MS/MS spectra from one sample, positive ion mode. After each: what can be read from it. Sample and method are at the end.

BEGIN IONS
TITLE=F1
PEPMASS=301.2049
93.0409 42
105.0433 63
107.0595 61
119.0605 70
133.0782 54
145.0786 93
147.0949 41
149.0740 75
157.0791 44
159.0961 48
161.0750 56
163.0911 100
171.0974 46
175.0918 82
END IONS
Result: Not annotated. RT = 8.4 min

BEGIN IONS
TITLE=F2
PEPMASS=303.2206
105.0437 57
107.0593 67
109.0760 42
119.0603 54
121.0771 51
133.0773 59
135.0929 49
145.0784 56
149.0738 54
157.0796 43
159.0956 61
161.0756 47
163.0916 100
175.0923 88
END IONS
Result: No confident match or formula. RT = 8.6 min

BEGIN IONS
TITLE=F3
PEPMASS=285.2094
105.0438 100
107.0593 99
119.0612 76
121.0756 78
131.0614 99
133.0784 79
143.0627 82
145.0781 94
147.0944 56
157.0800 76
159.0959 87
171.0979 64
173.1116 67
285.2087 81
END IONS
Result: Unassigned. RT = 8.2 min

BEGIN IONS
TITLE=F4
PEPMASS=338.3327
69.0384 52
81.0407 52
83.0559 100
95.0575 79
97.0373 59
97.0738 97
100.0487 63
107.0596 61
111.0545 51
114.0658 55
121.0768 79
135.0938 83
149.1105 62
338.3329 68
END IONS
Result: Fragments with one fitting formula: 114.0658 C4H8N3O+. RT = 8.7 min

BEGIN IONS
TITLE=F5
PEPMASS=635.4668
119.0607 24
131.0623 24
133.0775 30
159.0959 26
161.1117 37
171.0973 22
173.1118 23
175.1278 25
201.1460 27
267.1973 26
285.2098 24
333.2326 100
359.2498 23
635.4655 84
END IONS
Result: Fragments with one fitting formula: 119.0607 C7H7N2+. RT = 8.2 min

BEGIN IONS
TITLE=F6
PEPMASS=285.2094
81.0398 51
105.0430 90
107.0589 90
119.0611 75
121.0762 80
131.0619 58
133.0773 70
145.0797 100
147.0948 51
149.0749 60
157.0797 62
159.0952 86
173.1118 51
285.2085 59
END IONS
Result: Unassigned. RT = 8.2 min

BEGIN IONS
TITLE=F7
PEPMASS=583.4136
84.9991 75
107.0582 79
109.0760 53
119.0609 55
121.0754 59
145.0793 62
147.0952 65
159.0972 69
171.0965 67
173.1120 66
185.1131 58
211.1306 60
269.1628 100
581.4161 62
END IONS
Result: Fragments with one fitting formula: 119.0609 C7H7N2+, 109.0760 C6H9N2+. RT = 8.3 min

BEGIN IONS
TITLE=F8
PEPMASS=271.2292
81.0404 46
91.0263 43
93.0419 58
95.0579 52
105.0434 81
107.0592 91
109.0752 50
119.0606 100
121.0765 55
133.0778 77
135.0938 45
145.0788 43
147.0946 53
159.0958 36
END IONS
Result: Unassigned. RT = 8.3 min

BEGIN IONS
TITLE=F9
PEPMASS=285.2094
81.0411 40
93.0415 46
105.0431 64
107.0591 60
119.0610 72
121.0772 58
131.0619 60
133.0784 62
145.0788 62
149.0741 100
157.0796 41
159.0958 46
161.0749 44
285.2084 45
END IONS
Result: Not annotated. RT = 8.3 min

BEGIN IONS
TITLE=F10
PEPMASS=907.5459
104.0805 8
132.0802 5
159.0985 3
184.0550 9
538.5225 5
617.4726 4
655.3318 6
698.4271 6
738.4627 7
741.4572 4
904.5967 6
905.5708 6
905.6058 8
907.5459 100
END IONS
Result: No confident match or formula. RT = 8.4 min

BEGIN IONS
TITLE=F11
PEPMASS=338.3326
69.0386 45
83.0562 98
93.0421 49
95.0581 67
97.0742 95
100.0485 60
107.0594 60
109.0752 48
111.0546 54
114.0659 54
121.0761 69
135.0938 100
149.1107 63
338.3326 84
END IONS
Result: Fragments with one fitting formula: 114.0659 C4H8N3O+. RT = 8.7 min

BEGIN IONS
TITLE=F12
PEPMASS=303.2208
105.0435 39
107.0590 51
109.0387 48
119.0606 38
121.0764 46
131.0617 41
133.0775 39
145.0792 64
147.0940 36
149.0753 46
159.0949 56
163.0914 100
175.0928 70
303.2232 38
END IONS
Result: Not annotated. RT = 8.7 min

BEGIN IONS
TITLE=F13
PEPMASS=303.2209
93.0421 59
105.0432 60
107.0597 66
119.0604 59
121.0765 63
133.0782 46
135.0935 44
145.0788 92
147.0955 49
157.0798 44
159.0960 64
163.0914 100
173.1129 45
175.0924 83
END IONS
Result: No confident match or formula. RT = 8.5 min

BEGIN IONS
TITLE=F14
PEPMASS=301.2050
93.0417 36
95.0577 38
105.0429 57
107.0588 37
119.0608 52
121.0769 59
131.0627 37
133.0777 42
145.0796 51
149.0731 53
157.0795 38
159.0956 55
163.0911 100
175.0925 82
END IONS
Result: Unknown. RT = 8.5 min

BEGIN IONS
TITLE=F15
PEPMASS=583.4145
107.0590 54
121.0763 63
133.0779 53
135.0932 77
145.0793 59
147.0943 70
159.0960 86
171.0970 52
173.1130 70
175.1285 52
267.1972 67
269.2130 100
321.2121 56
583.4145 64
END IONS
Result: No annotation. RT = 8.6 min

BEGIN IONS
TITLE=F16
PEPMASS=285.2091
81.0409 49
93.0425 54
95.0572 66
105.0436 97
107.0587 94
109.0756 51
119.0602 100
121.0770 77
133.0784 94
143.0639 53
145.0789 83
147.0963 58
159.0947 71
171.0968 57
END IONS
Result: Fragments with one fitting formula: 119.0602 C7H7N2+, 109.0756 C6H9N2+. RT = 8.1 min

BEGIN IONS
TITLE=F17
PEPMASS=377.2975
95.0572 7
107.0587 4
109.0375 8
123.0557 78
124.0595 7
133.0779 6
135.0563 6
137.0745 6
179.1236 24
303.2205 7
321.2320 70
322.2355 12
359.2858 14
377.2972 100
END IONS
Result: Precursor loses H2O to 359.2858. Fragments with one fitting formula: 123.0557 C6H7N2O+. RT = 8.1 min

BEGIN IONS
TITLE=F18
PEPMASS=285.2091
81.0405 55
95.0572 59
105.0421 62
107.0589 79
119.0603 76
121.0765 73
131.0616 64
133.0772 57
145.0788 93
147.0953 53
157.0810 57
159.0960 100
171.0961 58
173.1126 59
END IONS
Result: Fragments with one fitting formula: 119.0603 C7H7N2+. RT = 8.1 min

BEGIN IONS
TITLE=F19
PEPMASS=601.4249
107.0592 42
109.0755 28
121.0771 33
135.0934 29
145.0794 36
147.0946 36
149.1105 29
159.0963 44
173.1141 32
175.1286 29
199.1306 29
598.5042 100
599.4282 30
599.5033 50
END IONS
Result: Fragments with one fitting formula: 109.0755 C6H9N2+. RT = 8.6 min

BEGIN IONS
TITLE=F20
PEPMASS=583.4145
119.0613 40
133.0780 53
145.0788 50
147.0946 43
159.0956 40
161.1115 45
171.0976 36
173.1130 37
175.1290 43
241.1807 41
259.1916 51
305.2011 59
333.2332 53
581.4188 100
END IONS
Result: Unassigned. RT = 8.2 min

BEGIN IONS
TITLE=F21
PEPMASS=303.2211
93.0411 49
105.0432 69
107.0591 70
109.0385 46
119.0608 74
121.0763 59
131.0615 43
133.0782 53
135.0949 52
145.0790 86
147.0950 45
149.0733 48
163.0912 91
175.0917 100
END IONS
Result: Not annotated. RT = 8.7 min

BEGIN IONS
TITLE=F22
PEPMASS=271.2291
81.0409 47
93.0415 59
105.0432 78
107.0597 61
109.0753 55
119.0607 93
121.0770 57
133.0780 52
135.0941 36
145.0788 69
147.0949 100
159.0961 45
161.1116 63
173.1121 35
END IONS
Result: Unassigned. RT = 8.2 min

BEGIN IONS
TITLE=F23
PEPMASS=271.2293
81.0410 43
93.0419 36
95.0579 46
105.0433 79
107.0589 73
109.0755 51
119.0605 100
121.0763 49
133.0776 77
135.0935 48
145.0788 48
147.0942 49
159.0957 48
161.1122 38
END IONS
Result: Not annotated. RT = 8.3 min

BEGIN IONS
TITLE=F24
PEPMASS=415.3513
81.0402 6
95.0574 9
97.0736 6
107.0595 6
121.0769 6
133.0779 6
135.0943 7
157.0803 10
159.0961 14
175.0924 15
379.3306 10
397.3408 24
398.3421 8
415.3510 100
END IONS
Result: Precursor loses H2O to 397.3408, 2 H2O to 379.3306. RT = 8.6 min

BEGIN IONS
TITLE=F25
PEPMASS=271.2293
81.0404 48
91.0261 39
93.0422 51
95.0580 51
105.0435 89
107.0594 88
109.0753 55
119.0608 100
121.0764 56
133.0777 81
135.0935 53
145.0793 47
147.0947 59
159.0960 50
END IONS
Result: No annotation. RT = 8.3 min

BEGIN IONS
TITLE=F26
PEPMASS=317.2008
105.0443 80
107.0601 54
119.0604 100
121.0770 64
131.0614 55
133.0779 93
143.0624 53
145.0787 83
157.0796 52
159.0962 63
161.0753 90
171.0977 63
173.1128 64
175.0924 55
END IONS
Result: Fragments with one fitting formula: 119.0604 C7H7N2+, 107.0601 C6H7N2+, 105.0443 C6H5N2+. RT = 8.5 min

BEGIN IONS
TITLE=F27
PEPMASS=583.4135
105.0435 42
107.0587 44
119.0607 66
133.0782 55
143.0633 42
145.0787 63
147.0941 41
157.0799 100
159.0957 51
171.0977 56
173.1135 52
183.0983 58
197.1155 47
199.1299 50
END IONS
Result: Fragments with one fitting formula: 119.0607 C7H7N2+. RT = 8.2 min

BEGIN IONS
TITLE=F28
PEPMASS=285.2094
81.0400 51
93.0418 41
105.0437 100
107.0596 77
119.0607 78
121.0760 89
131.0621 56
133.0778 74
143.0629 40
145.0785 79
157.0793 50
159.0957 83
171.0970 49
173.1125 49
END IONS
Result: Fragments with one fitting formula: 119.0607 C7H7N2+. RT = 8.1 min

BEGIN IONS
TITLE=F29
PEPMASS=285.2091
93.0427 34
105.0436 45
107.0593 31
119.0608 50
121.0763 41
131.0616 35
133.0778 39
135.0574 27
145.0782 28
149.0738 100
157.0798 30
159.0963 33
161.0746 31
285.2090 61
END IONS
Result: Fragments with one fitting formula: 119.0608 C7H7N2+. RT = 8.3 min

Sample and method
Source: Sarcophyton glaucum
Instrument: maXis
Run details: material: soft coral, dried; extract: dichloromethane-methanol (1:1); method: C18 reverse phase, ESI positive, maXis; setting: marine, 5-30 m depth
Dataset: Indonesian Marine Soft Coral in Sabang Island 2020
Keywords: Diterpenoid, Cembrane, Sabang Island
